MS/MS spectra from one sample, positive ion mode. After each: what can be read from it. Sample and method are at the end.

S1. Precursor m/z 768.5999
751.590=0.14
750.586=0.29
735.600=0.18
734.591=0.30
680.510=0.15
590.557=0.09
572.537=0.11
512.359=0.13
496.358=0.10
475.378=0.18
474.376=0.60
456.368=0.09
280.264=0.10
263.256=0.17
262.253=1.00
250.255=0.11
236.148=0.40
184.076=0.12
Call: Tentatively the lipid HexCer 38:3;O3 (C44H81NO9, [M+H]+). Elutes at 572 s.
Fragment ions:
  680.510: C39H70NO8+ loss of C5H12O
  590.557: C38H72NO3+ loss of C6H10O6
  512.359: C28H50NO7+
  474.376: C30H50O4+•
  280.264: C18H34NO+
  262.253: C18H32N+
  250.255: C17H32N+
  184.076: C12H10NO+

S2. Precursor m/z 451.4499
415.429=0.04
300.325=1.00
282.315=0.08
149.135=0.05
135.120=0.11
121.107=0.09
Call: Ion formula probably C30H59O2+. This scan alone may not settle the call. Much of the strong signal is not assigned to this ion. Elutes at 575 s.

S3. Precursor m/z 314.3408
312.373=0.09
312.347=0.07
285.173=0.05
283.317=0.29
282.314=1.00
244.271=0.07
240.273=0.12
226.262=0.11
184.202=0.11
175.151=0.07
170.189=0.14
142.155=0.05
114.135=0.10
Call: Ion formula probably C20H44NO+. This scan alone may not settle the call. Elutes at 585 s.

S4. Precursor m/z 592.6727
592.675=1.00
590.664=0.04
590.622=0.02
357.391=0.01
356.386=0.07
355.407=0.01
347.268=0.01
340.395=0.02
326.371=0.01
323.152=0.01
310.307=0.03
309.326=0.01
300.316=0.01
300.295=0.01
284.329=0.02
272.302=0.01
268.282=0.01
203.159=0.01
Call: Ion formula probably C41H86N+. This scan alone may not settle the call. Elutes at 585 s.

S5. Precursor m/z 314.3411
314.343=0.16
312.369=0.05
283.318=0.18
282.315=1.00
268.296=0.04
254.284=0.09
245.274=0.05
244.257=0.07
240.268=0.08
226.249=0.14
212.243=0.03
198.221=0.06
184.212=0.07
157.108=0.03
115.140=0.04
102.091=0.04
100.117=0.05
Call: Ion formula probably C20H44NO+. This scan alone may not settle the call. Elutes at 586 s.
Fragment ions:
  314.343: precursor
  282.315: C19H40N+ loss of CH4O
  254.284: C17H36N+ loss of C3H8O

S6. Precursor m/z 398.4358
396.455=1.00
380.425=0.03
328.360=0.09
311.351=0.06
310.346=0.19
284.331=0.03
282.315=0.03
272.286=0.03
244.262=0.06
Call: Ion formula probably C26H56NO+. Much of the strong signal is not assigned to this ion. Elutes at 594 s.

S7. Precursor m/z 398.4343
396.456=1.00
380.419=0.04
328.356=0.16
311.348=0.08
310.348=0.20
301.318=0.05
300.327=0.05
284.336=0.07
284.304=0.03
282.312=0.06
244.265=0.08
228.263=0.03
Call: Ion formula probably C26H56NO+. This scan alone may not settle the call. Much of the strong signal is not assigned to this ion. Elutes at 595 s.

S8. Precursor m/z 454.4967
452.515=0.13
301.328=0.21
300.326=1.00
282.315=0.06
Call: Ion formula probably C30H64NO+. Elutes at 598 s.
Fragment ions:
  300.326: C19H42NO+ loss of C11H22
  282.315: C19H40N+ loss of C11H24O

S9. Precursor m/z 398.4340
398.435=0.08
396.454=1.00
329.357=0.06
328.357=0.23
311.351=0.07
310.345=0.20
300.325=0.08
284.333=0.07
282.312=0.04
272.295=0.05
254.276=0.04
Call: Ion formula probably C26H56NO+. This scan alone may not settle the call. Much of the strong signal is not assigned to this ion. Elutes at 599 s.

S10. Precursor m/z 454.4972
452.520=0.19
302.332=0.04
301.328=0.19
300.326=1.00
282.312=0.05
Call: Ion formula probably C30H64NO+. Elutes at 600 s.
Fragment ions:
  300.326: C19H42NO+ loss of C11H22

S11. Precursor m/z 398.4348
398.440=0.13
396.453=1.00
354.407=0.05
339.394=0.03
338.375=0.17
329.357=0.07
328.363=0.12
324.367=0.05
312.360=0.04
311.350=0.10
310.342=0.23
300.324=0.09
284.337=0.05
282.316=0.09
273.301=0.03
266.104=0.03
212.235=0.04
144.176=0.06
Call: Ion formula probably C26H56NO+. This scan alone may not settle the call. Much of the strong signal is not assigned to this ion. Elutes at 600 s.

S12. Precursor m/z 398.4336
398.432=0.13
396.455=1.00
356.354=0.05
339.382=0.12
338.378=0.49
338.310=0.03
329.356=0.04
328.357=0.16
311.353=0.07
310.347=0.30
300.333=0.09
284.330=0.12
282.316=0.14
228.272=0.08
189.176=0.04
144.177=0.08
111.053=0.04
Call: Ion formula probably C26H56NO+. This scan alone may not settle the call. Elutes at 601 s.

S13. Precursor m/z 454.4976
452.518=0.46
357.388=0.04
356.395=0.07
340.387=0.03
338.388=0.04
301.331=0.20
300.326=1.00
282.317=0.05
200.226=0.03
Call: Ion formula probably C30H64NO+. Elutes at 607 s.
Fragment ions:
  300.326: C19H42NO+ loss of C11H22
  282.317: C19H40N+ loss of C11H24O

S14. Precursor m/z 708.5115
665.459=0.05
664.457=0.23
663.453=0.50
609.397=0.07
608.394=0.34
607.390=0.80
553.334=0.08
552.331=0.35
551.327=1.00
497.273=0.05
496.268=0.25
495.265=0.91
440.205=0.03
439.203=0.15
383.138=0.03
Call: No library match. Tentative formulas, best first: C37H75NO9P+ (80% of fragment height). Elutes at 610 s.

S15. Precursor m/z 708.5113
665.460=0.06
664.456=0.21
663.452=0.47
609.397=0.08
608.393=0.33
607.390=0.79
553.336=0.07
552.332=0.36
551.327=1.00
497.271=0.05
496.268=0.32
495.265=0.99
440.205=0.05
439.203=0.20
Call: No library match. Tentative formulas, best first: C37H75NO9P+ (80% of fragment height). Elutes at 611 s.

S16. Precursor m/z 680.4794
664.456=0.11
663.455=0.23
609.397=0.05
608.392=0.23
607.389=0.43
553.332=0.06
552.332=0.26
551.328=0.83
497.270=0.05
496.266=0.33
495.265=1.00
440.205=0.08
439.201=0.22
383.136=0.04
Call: Ion formula probably C42H67NO4P+. Elutes at 612 s.

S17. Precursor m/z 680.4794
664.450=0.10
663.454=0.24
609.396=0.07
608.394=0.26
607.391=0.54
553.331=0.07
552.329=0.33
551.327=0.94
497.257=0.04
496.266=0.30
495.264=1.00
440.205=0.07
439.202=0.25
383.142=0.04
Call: Ion formula probably C42H67NO4P+. Elutes at 615 s.

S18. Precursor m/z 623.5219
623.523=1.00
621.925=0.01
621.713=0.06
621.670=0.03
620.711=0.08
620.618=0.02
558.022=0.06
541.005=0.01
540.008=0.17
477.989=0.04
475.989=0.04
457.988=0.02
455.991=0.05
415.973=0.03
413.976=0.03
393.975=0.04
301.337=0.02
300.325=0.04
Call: Reads as inorganic or metal-containing ion. Elutes at 625 s.

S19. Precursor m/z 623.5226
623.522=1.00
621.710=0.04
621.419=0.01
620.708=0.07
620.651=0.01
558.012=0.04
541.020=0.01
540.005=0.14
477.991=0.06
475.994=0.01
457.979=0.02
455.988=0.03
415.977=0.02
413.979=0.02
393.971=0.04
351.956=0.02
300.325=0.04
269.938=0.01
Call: Reads as inorganic or metal-containing ion. Elutes at 626 s.

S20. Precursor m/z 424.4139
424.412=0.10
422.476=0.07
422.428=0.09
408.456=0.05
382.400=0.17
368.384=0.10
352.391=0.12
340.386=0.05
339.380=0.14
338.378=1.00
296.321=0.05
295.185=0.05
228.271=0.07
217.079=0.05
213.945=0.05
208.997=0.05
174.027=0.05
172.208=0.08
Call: Composition C27H54NO2+; not identified further. This scan alone may not settle the call. Elutes at 626 s.
Fragment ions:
  338.378: C23H48N+ loss of C4H6O2
  228.271: C15H34N+ loss of C12H20O2

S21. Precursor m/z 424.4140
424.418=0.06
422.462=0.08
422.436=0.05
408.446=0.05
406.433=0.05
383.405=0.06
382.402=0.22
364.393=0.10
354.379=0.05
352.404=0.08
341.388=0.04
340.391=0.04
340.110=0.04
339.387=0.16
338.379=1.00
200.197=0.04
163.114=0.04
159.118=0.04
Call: Ion formula probably C27H54NO2+. This scan alone may not settle the call. Elutes at 628 s.
Fragment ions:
  424.418: precursor
  338.379: C23H48N+ loss of C4H6O2
  159.118: C12H15+

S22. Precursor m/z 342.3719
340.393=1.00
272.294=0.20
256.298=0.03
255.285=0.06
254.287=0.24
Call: Ion formula probably C22H48NO+. This spectrum alone may not be enough to confirm it. Much of the strong signal is not assigned to this ion. Elutes at 630 s.

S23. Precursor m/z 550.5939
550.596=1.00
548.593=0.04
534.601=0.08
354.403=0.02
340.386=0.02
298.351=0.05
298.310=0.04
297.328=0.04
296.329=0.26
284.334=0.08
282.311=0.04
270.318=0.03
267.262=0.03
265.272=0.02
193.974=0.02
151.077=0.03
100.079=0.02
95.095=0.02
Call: Ion formula probably C37H76NO+. This scan alone may not settle the call. Elutes at 631 s.

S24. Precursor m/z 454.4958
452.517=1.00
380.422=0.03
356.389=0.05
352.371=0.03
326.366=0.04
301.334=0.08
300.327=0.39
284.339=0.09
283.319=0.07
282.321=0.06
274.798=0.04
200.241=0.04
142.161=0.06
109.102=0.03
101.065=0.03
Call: Ion formula probably C30H64NO+. This scan alone may not settle the call. Much of the strong signal is not assigned to this ion. Elutes at 632 s.

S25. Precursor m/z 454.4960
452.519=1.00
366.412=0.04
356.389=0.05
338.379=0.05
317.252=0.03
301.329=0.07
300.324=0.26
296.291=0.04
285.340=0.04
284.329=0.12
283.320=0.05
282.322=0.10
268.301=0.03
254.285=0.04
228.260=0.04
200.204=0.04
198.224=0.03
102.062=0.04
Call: Ion formula probably C30H64NO+. This scan alone may not settle the call. Much of the strong signal is not assigned to this ion. Elutes at 633 s.

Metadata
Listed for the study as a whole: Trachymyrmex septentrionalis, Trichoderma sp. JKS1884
Acquired on: maXis
This injection: extract: dichloromethane:methanol 2:1; material: fungus garden; treatment: Trichoderma sp. JKS1884; time: day 4
Data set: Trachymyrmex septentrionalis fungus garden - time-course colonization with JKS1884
